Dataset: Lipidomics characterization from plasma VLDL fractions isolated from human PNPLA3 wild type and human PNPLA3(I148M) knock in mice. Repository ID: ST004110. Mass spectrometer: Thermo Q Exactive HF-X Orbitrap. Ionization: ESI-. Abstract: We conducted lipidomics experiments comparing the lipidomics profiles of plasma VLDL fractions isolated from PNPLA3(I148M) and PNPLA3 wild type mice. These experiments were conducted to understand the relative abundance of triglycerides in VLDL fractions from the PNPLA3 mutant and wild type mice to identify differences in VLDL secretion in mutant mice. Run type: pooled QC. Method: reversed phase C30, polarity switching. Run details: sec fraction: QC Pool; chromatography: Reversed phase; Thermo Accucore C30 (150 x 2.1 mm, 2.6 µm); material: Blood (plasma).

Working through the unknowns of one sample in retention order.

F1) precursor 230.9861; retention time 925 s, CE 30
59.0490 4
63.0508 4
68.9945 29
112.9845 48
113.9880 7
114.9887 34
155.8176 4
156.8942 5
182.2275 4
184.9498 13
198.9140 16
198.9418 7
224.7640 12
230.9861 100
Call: Likely inorganic or metal-containing ion.

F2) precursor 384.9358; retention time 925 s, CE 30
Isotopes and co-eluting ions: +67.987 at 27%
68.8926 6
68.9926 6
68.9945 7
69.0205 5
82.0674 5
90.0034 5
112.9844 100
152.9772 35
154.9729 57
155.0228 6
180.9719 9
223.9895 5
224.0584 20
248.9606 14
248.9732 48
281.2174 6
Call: Likely inorganic or metal-containing ion.

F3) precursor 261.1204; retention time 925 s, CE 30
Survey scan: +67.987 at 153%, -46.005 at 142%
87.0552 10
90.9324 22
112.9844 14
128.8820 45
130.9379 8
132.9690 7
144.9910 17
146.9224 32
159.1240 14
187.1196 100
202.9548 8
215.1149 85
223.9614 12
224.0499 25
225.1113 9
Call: Best ion formula, uncertain: C9H17N4O5-.
Assigned peaks: 215.1149 C8H15N4O3- (loss of CH2O2); 187.1196 C7H15N4O2- (loss of C2H2O3); 159.1240 C6H15N4O- (loss of C3H2O4)

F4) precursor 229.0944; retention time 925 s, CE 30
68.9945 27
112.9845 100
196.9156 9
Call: Best ion formula, uncertain: C8H13N4O4-. This ion alone may not settle the call. Much of the strong signal is not assigned to this ion. The spectrum may be mixed.

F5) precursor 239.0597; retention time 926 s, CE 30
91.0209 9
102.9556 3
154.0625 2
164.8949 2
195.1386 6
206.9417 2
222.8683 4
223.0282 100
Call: Candidate ion formulas, none certain: C9H11N4O2S- (56% of fragment height); C8H15O6S- (38% of fragment height).

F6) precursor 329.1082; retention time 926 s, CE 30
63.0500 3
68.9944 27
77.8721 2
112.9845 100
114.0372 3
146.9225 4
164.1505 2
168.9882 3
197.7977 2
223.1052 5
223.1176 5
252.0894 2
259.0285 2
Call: C10H16F3N4O5-; most likely C8H16N4O3 as [M+CF3COO]-. No structure assigned. Class: Carboxylic acids and derivatives. This ion alone may not settle the call.
Assigned peaks: 223.1176 C8H14F3N4- (loss of C2H2O5); 112.9845 C2F3O2-

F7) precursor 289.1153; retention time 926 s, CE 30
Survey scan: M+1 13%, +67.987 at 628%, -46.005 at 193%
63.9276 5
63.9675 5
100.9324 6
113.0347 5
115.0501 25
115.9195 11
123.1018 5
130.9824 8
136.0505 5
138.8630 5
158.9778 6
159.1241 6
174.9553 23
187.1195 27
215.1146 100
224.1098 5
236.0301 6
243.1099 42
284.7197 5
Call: Best ion formula, uncertain: C10H17N4O6-.
Assigned peaks: 243.1099 C9H15N4O4- (loss of CH2O2); 215.1146 C8H15N4O3- (loss of C2H2O3); 187.1195 C7H15N4O2- (loss of C3H2O4); 159.1241 C6H15N4O- (loss of C4H2O5); 136.0505 C6H6N3O- (loss of C4H11NO5); 113.0347 C4H5N2O2- (loss of C6H12N2O4)

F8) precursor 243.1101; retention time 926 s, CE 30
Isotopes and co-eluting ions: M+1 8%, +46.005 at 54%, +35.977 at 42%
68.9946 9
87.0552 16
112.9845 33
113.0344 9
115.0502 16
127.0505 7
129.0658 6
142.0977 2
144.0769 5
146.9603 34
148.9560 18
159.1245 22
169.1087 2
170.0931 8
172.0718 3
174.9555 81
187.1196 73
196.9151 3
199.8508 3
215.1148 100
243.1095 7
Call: Likely magnesium adduct ion: MgC11H15N4O-.

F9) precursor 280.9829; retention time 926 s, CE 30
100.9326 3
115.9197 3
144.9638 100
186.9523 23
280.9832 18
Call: Likely inorganic or metal-containing ion. The spectrum may be mixed.

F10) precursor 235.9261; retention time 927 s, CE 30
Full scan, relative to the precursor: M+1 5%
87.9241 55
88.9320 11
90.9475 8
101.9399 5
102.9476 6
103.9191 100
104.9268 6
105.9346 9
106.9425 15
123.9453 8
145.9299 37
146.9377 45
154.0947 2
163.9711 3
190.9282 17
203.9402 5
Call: Likely inorganic or metal-containing ion.

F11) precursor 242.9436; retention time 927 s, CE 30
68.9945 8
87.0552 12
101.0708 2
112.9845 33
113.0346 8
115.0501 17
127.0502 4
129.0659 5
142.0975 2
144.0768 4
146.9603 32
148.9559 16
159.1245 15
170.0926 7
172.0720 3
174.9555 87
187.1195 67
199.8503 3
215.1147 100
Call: Unassigned. The spectrum may be mixed.

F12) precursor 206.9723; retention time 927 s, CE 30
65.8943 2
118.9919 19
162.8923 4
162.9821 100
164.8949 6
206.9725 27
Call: Likely inorganic or metal-containing ion.

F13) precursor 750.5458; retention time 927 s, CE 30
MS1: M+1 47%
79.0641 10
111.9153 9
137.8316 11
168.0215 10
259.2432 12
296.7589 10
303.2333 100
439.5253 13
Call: Best ion formula, uncertain: C43H77NO7P-.
Assigned peaks: 303.2333 C20H31O2-; 259.2432 C19H31-

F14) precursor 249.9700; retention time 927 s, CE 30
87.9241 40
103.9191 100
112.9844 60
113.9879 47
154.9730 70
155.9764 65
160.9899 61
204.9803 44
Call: Likely inorganic or metal-containing ion. The spectrum may be mixed.

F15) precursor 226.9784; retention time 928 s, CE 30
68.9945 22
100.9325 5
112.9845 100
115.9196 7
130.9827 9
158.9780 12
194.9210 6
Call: Likely inorganic or metal-containing ion.

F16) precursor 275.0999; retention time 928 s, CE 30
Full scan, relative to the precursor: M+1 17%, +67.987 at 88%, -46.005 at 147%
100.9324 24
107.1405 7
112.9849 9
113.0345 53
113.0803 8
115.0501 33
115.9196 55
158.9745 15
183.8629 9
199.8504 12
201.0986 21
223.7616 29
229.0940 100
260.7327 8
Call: Best ion formula, uncertain: C9H15N4O6-.
Assigned peaks: 229.0940 C8H13N4O4- (loss of CH2O2); 201.0986 C7H13N4O3- (loss of C2H2O3); 113.0345 C4H5N2O2- (loss of C5H10N2O4)

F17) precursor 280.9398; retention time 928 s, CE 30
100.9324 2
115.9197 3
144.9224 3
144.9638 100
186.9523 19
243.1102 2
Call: Likely inorganic or metal-containing ion.

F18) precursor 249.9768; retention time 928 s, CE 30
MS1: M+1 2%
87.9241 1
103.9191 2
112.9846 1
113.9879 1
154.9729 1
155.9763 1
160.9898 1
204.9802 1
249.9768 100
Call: Likely inorganic or metal-containing ion.

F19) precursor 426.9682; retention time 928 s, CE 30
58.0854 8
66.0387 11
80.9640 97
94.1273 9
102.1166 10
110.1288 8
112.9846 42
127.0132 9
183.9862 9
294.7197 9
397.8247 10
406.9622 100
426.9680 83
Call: Likely inorganic or metal-containing ion.
